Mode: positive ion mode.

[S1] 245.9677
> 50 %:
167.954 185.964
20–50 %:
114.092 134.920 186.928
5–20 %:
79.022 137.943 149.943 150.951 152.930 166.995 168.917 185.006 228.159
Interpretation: Likely inorganic or metal-containing ion. Eluted at 62 s.

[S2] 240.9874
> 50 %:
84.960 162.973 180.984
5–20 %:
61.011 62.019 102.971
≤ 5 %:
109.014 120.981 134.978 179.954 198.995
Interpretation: Likely inorganic or metal-containing ion. A better scan would help confirm this. Eluted at 63 s.

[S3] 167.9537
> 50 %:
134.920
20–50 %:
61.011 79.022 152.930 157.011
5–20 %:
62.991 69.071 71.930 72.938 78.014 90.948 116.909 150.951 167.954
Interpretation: Likely iron adduct ion: FeC2H8O3S+. Eluted at 63 s.

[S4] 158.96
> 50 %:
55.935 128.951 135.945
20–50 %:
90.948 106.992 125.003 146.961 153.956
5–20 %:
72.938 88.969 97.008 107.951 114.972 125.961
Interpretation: Likely inorganic or metal-containing ion. Eluted at 63 s.

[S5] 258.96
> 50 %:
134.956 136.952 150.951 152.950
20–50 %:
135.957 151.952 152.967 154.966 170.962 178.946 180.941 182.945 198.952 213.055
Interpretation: Likely inorganic or metal-containing ion. Eluted at 63 s.

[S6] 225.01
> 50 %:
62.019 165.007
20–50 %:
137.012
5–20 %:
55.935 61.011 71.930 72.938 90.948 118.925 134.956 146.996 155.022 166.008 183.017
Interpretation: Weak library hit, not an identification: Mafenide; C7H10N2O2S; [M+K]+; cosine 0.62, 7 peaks. Eluted at 64 s.

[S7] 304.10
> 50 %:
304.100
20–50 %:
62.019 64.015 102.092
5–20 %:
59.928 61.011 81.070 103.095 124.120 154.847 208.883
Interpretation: By mass alone: 102.092 C5H12NO+, 81.070 C6H9+. Eluted at 64 s.

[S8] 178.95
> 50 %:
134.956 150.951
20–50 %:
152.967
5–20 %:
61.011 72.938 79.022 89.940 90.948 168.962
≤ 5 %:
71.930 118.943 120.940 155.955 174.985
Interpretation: Likely inorganic or metal-containing ion. Eluted at 64 s.

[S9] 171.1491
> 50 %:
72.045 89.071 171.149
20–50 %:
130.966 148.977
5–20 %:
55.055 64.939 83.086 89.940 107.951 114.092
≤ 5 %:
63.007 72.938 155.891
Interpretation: By mass alone: 114.092 C6H12NO+, 89.071 C3H9N2O+, 83.086 C6H11+, 72.045 C3H6NO+, 55.055 C4H7+. Eluted at 64 s.

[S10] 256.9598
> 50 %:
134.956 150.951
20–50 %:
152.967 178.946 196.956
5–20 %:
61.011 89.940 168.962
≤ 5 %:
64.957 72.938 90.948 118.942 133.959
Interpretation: Likely inorganic or metal-containing ion. Eluted at 65 s.

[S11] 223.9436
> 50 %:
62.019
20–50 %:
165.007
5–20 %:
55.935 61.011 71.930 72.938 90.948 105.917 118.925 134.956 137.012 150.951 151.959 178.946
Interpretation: Likely inorganic or metal-containing ion. Eluted at 65 s.

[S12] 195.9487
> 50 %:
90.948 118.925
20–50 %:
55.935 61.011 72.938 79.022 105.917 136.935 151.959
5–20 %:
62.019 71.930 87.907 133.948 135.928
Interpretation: Likely inorganic or metal-containing ion. Eluted at 65 s.

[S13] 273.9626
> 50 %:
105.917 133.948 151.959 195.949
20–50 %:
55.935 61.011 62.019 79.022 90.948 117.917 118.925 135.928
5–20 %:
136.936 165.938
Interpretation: Likely inorganic or metal-containing ion. Eluted at 65 s.

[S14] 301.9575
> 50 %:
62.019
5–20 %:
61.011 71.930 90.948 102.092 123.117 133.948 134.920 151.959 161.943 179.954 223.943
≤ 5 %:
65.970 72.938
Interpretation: Likely inorganic or metal-containing ion. Eluted at 65 s.

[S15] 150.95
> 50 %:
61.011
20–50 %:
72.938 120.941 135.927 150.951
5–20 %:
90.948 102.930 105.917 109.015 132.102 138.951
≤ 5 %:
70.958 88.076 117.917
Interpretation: Likely inorganic or metal-containing ion. Eluted at 65 s.

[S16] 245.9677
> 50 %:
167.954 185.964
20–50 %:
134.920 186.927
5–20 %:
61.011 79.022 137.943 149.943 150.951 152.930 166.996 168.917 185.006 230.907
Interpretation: Likely inorganic or metal-containing ion. Eluted at 66 s.

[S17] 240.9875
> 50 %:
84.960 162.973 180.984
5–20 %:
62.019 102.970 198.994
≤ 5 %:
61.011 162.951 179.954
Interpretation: Likely inorganic or metal-containing ion. A better scan would help confirm this. Eluted at 66 s.

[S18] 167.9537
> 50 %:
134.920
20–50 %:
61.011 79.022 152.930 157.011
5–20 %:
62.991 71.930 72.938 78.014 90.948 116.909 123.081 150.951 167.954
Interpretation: Likely iron adduct ion: FeC2H8O3S+. Eluted at 66 s.

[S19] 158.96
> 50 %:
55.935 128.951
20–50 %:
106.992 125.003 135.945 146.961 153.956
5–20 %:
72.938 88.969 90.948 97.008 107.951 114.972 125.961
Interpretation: Likely inorganic or metal-containing ion. Eluted at 67 s.

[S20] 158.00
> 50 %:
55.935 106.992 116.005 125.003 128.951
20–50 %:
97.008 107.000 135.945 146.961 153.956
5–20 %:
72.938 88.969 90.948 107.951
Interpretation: Likely iron adduct ion: FeC3H11O2Na+. Eluted at 67 s.

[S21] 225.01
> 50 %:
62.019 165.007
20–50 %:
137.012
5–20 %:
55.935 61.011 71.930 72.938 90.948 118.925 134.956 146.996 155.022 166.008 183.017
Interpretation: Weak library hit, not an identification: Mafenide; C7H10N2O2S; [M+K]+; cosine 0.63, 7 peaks. Eluted at 67 s.

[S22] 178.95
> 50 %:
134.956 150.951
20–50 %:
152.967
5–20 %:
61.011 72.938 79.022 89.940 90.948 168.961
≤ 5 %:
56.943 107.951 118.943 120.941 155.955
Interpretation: Likely inorganic or metal-containing ion. Eluted at 68 s.

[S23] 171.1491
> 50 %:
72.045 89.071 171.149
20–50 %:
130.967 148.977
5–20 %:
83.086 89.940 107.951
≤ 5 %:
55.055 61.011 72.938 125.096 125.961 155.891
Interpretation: By mass alone: 89.071 C3H9N2O+, 83.086 C6H11+, 72.045 C3H6NO+. Eluted at 68 s.

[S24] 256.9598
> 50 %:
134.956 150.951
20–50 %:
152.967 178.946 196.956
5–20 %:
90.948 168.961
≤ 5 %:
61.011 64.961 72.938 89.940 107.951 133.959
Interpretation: Likely inorganic or metal-containing ion. Eluted at 68 s.

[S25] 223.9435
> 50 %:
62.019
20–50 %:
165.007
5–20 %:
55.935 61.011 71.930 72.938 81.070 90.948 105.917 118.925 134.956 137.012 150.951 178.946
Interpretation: Likely inorganic or metal-containing ion. Eluted at 68 s.

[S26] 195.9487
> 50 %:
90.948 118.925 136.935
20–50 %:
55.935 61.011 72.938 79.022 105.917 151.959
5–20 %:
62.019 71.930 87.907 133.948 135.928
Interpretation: Likely inorganic or metal-containing ion. Eluted at 69 s.

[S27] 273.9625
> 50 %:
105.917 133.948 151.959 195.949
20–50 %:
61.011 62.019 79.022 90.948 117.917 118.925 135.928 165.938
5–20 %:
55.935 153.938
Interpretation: Likely inorganic or metal-containing ion. Eluted at 69 s.

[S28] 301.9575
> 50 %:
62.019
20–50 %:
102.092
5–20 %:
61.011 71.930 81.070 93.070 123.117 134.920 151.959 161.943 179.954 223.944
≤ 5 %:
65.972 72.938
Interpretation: Likely inorganic or metal-containing ion. Eluted at 69 s.

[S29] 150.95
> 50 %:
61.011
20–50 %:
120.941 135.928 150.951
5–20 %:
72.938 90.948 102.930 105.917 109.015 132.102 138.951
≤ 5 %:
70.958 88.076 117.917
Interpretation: Likely inorganic or metal-containing ion. Eluted at 69 s.

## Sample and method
Sample origin: Euphorbiaceae
Mass spectrometer: Q-Exactive Plus
Preparation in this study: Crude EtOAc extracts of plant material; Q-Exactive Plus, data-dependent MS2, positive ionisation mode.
Method: Q-Exactive Plus, ddMS2, positive mode
Material: plant crude extract
Setting: New Caledonia
Extract: ethyl acetate
Dataset: New Caledonian Euphorbiaceae part1
